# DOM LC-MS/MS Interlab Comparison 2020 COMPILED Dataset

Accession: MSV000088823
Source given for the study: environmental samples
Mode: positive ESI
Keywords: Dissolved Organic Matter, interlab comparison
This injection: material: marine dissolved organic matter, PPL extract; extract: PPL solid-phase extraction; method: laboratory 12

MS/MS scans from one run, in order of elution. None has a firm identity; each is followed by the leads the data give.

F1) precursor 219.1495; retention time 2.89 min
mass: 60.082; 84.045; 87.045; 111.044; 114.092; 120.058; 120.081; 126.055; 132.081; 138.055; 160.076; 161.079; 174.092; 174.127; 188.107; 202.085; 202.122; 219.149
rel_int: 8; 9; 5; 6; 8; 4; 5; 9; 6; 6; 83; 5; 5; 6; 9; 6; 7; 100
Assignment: Likely formula C13H18N2O ([M+H]+, ion C13H19N2O+). Likely class: Indoles and derivatives. Confidence 0.86.
Fragment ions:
  60.082 = C3H10N+ (loss of C10H9NO)
  84.045 = C4H6NO+ (loss of C9H13N)
  114.092 = C6H12NO+ (loss of C7H7N)
  120.081 = C8H10N+ (loss of C5H9NO)
  132.081 = C9H10N+ (loss of C4H9NO)
  160.076 = C10H10NO+ (loss of C3H9N)
  174.092 = C11H12NO+ (loss of C2H7N)
  188.107 = C12H14NO+ (loss of CH5N)
  202.122 = C13H16NO+ (loss of NH3)
  219.149 = C13H19N2O+ precursor

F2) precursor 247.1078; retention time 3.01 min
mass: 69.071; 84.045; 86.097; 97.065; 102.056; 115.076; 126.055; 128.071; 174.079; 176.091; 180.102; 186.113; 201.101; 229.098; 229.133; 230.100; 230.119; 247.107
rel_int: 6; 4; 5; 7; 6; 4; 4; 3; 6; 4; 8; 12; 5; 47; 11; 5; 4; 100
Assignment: Formula candidates: C13H15N2O3+ (57% of fragment height). If right, neutral C13H14N2O3, [M+H]+. Assuming C13H15N2O3+: fragment formulas: 229.098 C13H13N2O2+, 180.102 C10H14NO2+, 128.071 C6H10NO2+, 126.055 C6H8NO2+, 115.076 C6H11O2+, 102.056 C4H8NO2+, 97.065 C6H9O+, 84.045 C4H6NO+, 69.071 C5H9+. Neutral losses: H2O to 229.098.

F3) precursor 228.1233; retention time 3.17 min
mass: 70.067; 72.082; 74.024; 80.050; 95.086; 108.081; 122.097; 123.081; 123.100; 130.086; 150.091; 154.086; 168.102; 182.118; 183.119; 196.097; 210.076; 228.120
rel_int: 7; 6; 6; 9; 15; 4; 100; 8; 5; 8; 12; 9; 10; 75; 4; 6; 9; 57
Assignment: Formula candidates: C11H18NO4+ (58% of fragment height). If right, neutral C11H17NO4, [M+H]+. Assuming C11H18NO4+: peaks explained: 196.097 C10H14NO3+, 182.118 C10H16NO2+, 168.102 C9H14NO2+, 154.086 C8H12NO2+, 150.091 C9H12NO+, 130.086 C6H12NO2+, 122.097 C8H12N+, 108.081 C7H10N+, 95.086 C7H11+, 80.050 C5H6N+, 74.024 C2H4NO2+. Neutral losses: CH2O2 to 182.118.

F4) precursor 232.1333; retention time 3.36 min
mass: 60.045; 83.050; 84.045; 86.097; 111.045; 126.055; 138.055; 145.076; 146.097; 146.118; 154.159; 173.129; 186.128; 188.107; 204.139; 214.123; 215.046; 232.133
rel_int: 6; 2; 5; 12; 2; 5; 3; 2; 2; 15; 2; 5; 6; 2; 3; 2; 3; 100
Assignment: Composition C14H18NO2+; not identified further. Confidence 0.99.
Fragment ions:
  60.045 = C2H6NO+ (loss of C12H12O)
  83.050 = C5H7O+ (loss of C9H11NO)
  84.045 = C4H6NO+ (loss of C10H12O)
  86.097 = C5H12N+ (loss of C9H6O2)
  111.045 = C6H7O2+ (loss of C8H11N)
  126.055 = C6H8NO2+ (loss of C8H10)
  138.055 = C7H8NO2+ (loss of C7H10)
  146.097 = C10H12N+ (loss of C4H6O2)
  186.128 = C13H16N+ (loss of CH2O2)
  188.107 = C12H14NO+ (loss of C2H4O)
  204.139 = C13H18NO+ (loss of CO)
  214.123 = C14H16NO+ (loss of H2O)
  232.133 = C14H18NO2+ precursor

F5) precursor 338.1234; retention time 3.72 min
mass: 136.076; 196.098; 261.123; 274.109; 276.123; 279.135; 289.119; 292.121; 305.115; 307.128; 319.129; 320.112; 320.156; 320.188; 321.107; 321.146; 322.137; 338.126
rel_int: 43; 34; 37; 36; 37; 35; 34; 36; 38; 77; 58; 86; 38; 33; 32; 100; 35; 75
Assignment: Neutral losses: CH2O2 + H2O to 274.109.

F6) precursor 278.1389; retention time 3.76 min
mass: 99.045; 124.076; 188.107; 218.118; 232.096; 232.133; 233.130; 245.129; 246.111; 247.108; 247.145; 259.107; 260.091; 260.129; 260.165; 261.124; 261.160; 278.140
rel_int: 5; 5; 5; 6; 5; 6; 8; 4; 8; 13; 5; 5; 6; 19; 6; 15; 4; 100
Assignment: Likely formula C15H19NO4 ([M+H]+, ion C15H20NO4+). Confidence 0.83.
Fragment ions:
  99.045 = C5H7O2+ (loss of C10H13NO2)
  124.076 = C7H10NO+ (loss of C8H10O3)
  188.107 = C12H14NO+ (loss of C3H6O3)
  218.118 = C13H16NO2+ (loss of C2H4O2)
  232.133 = C14H18NO2+ (loss of CH2O2)
  260.129 = C15H18NO3+ (loss of H2O)
  278.140 = C15H20NO4+ precursor

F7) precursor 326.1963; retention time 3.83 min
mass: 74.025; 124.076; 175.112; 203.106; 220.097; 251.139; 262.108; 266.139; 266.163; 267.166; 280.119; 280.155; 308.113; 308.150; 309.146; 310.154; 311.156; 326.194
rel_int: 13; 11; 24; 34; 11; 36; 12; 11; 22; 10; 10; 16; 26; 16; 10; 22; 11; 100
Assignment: Neutral losses: C2H6O to 280.155. Low-mass fragments fit 124.076 C7H10NO+.

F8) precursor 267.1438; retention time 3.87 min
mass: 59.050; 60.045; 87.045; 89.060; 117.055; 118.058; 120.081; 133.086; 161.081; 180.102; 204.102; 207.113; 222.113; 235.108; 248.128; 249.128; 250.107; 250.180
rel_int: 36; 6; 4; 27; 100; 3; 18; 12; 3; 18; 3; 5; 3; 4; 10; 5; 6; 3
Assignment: Low-mass fragments fit 120.081 C8H10N+, 117.055 C5H9O3+, 89.060 C4H9O2+. Often a marker: 120.081 (phenylalanine immonium), 89.060 (polyethylene glycol unit); isomers are possible.

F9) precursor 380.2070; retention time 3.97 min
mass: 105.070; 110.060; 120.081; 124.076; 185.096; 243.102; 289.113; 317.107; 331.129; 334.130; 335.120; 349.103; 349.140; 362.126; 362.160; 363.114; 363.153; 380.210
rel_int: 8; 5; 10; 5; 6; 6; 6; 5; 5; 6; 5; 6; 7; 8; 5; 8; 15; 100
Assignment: Best ion formula, uncertain: C20H30NO6+. A better scan would help confirm this.

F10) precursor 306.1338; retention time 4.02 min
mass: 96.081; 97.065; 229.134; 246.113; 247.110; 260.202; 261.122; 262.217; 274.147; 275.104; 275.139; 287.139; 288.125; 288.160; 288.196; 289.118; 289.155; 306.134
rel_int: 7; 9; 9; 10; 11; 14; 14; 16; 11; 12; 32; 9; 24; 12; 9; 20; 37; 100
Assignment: Neutral losses: H2O to 288.125, C2H4O2 to 246.113. Low-mass fragments fit 97.065 C6H9O+, 96.081 C6H10N+.

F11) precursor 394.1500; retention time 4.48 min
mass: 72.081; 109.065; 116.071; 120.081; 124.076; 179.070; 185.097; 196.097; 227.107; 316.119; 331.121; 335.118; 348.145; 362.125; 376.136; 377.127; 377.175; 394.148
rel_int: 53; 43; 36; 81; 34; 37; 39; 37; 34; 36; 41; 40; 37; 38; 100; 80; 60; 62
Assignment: Best ion formula, uncertain: C19H24NO8+. Confidence 0.84.
Fragment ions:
  109.065 = C7H9O+
  179.070 = C10H11O3+
  185.097 = C13H13O+
  196.097 = C10H14NO3+ (loss of C9H10O5)
  227.107 = C15H15O2+ (loss of C4H9NO6)
  316.119 = C17H18NO5+ (loss of C2H6O3)
  348.145 = C18H22NO6+ (loss of CH2O2)
  362.125 = C18H20NO7+ (loss of CH4O)
  394.148 = C19H24NO8+ precursor

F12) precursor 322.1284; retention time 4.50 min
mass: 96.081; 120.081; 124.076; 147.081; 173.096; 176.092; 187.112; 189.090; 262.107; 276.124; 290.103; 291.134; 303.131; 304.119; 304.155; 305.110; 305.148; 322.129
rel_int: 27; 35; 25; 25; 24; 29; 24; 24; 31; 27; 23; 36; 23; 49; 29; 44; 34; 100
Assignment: Best ion formula, uncertain: C16H20NO6+. Confidence 0.72.
Fragment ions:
  96.081 = C6H10N+
  120.081 = C8H10N+
  124.076 = C7H10NO+ (loss of C9H10O5)
  147.081 = C10H11O+ (loss of C6H9NO5)
  173.096 = C12H13O+ (loss of C4H7NO5)
  176.092 = C7H14NO4+ (loss of C9H6O2)
  187.112 = C13H15O+ (loss of C3H5NO5)
  276.124 = C15H18NO4+ (loss of CH2O2)
  290.103 = C15H16NO5+ (loss of CH4O)
  304.119 = C16H18NO5+ (loss of H2O)
  322.129 = C16H20NO6+ precursor

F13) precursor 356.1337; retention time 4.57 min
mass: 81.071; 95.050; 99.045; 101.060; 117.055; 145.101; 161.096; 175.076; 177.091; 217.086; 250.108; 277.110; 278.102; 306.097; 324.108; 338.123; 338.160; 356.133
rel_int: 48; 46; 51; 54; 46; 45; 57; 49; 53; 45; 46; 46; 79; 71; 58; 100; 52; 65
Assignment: Best ion formula, uncertain: C16H22NO8+. Another ion of the same compound would help confirm this. Confidence 0.52.
Fragment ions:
  81.071 = C6H9+
  95.050 = C6H7O+
  99.045 = C5H7O2+
  101.060 = C5H9O2+
  117.055 = C5H9O3+
  145.101 = C11H13+
  161.096 = C11H13O+ (loss of C5H9NO7)
  175.076 = C11H11O2+ (loss of C5H11NO6)
  177.091 = C11H13O2+ (loss of C5H9NO6)
  217.086 = C13H13O3+ (loss of C3H9NO5)
  250.108 = C13H16NO4+ (loss of C3H6O4)
  306.097 = C15H16NO6+ (loss of CH6O2)
  356.133 = C16H22NO8+ precursor

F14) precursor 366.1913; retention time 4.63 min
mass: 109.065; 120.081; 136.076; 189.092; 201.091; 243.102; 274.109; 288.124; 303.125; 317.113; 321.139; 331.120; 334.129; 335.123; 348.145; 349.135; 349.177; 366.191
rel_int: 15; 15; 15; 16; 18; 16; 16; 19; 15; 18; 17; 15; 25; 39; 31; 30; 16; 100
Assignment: Composition C19H28NO6+; not identified further.

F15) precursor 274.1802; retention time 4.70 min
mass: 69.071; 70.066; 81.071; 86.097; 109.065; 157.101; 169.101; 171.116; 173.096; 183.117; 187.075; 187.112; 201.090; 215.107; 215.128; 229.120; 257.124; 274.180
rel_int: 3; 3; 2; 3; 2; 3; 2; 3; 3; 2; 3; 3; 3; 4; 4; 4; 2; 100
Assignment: Best ion formula, uncertain: C17H24NO2+. Confidence 0.89.
Fragment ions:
  69.071 = C5H9+
  70.066 = C4H8N+
  81.071 = C6H9+ (loss of C11H15NO2)
  86.097 = C5H12N+ (loss of C12H12O2)
  109.065 = C7H9O+ (loss of C10H15NO)
  157.101 = C12H13+ (loss of C5H11NO2)
  169.101 = C13H13+ (loss of C4H11NO2)
  171.116 = C13H15+ (loss of C4H9NO2)
  173.096 = C12H13O+ (loss of C5H11NO)
  183.117 = C14H15+ (loss of C3H9NO2)
  187.112 = C13H15O+ (loss of C4H9NO)
  215.107 = C14H15O2+ (loss of C3H9N)
  274.180 = C17H24NO2+ precursor

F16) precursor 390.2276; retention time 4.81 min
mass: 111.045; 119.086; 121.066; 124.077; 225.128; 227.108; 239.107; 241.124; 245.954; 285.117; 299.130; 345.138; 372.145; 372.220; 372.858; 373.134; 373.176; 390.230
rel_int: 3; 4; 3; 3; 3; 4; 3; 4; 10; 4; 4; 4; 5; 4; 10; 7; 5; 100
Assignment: Best ion formula, uncertain: C22H32NO5+. Confidence 0.84.
Fragment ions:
  111.045 = C6H7O2+
  119.086 = C9H11+
  121.066 = C8H9O+
  225.128 = C16H17O+ (loss of C6H15NO4)
  227.108 = C15H15O2+ (loss of C7H17NO3)
  241.124 = C16H17O2+ (loss of C6H15NO3)
  390.230 = C22H32NO5+ precursor

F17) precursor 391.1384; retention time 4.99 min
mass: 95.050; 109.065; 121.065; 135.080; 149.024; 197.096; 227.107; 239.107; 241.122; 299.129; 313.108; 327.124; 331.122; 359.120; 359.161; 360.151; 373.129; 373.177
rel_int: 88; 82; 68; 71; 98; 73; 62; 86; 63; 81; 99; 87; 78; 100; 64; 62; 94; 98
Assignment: Best ion formula, uncertain: C20H23O8+. Confidence 0.69.
Fragment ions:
  95.050 = C6H7O+
  109.065 = C7H9O+
  121.065 = C8H9O+
  135.080 = C9H11O+
  149.024 = C8H5O3+
  197.096 = C14H13O+ (loss of C6H10O7)
  227.107 = C15H15O2+ (loss of C5H8O6)
  239.107 = C16H15O2+ (loss of C4H8O6)
  299.129 = C18H19O4+ (loss of C2H4O4)
  313.108 = C18H17O5+ (loss of C2H6O3)
  327.124 = C19H19O5+ (loss of CH2O2 + H2O)
  373.129 = C20H21O7+ (loss of H2O)

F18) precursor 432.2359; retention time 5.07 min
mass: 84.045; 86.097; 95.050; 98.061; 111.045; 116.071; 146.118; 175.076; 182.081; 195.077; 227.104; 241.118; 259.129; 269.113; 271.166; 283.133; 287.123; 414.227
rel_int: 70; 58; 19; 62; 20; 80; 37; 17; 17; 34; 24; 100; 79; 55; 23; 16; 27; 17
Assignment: Neutral losses: H2O to 414.227. Low-mass fragments fit 116.071 C5H10NO2+, 111.045 C6H7O2+, 98.061 C5H8NO+, 95.050 C6H7O+, 86.097 C5H12N+, 84.045 C4H6NO+. Often a marker: 86.097 (leucine or isoleucine immonium), 84.045 (glutamate or glutamine fragment); isomers are possible.

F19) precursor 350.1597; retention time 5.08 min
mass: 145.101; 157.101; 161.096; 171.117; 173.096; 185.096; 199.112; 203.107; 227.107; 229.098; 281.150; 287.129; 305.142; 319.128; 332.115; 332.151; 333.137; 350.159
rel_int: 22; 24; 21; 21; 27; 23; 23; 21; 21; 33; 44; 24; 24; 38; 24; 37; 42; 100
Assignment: Composition C18H24NO6+; not identified further. Confidence 0.97.
Fragment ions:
  145.101 = C11H13+
  157.101 = C12H13+ (loss of C6H11NO6)
  161.096 = C11H13O+ (loss of C7H11NO5)
  171.117 = C13H15+ (loss of C5H9NO6)
  185.096 = C13H13O+ (loss of C5H11NO5)
  199.112 = C14H15O+ (loss of C4H9NO5)
  203.107 = C13H15O2+ (loss of C5H9NO4)
  227.107 = C15H15O2+ (loss of C3H9NO4)
  287.129 = C17H19O4+ (loss of CH5NO2)
  332.151 = C18H22NO5+ (loss of H2O)
  350.159 = C18H24NO6+ precursor

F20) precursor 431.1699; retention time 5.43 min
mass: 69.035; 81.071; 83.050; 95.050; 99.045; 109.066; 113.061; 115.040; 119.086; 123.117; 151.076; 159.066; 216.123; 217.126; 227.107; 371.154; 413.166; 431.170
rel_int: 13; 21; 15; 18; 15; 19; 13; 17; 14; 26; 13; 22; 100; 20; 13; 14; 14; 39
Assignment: Low-mass fragments fit 159.066 C7H11O4+, 123.117 C9H15+, 119.086 C9H11+, 115.040 C5H7O3+, 113.061 C6H9O2+, 99.045 C5H7O2+.

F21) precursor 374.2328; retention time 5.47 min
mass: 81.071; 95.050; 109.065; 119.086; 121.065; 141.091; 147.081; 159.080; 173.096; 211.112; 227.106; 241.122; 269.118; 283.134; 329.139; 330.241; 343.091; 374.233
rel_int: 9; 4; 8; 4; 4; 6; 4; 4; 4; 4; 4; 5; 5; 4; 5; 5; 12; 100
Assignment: Best ion formula, uncertain: C22H32NO4+. Confidence 0.72.
Fragment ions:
  81.071 = C6H9+
  95.050 = C6H7O+
  109.065 = C7H9O+
  119.086 = C9H11+
  121.065 = C8H9O+
  141.091 = C8H13O2+
  147.081 = C10H11O+
  159.080 = C11H11O+
  173.096 = C12H13O+
  211.112 = C15H15O+ (loss of C7H17NO3)
  241.122 = C16H17O2+ (loss of C6H15NO2)
  374.233 = C22H32NO4+ precursor

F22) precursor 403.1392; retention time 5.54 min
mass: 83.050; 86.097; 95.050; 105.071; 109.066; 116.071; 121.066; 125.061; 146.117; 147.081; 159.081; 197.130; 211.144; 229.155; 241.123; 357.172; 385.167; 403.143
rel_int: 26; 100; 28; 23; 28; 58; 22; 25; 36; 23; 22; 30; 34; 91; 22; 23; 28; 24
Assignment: Low-mass fragments fit 125.061 C7H9O2+, 121.066 C8H9O+, 116.071 C5H10NO2+, 109.066 C7H9O+, 95.050 C6H7O+, 86.097 C5H12N+. Often a marker: 86.097 (leucine or isoleucine immonium); isomers are possible.

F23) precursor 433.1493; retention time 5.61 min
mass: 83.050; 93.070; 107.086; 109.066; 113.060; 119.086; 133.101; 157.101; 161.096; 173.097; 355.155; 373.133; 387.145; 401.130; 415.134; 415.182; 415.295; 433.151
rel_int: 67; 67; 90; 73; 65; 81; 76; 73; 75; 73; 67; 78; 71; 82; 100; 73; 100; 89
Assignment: Likely formula C22H24O9 ([M+H]+, ion C22H25O9+). Confidence 0.84.
Fragment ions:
  83.050 = C5H7O+
  93.070 = C7H9+
  107.086 = C8H11+
  109.066 = C7H9O+
  113.060 = C6H9O2+
  119.086 = C9H11+
  157.101 = C12H13+
  161.096 = C11H13O+
  173.097 = C12H13O+
  355.155 = C21H23O5+ (loss of CH2O4)
  387.145 = C21H23O7+ (loss of CH2O2)
  433.151 = C22H25O9+ precursor

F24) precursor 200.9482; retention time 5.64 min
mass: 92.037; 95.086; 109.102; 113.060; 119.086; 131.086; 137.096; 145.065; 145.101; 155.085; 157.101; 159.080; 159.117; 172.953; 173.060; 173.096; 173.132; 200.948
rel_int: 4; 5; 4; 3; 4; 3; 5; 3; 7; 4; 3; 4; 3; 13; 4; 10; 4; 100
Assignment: Neutral losses: CO to 172.953.

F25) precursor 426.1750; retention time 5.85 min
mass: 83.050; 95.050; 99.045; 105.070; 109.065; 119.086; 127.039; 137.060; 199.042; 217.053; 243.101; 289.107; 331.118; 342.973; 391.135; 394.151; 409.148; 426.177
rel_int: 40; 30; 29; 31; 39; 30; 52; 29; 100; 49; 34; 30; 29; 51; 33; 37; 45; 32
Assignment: Best ion formula, uncertain: C20H28NO9+. A better scan would help confirm this. Confidence 0.77.
Fragment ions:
  83.050 = C5H7O+
  95.050 = C6H7O+
  99.045 = C5H7O2+
  105.070 = C8H9+
  109.065 = C7H9O+
  119.086 = C9H11+
  127.039 = C6H7O3+
  137.060 = C8H9O2+
  289.107 = C16H17O5+ (loss of C4H11NO4)
  331.118 = C18H19O6+ (loss of C2H9NO3)
  394.151 = C19H24NO8+ (loss of CH4O)
  426.177 = C20H28NO9+ precursor
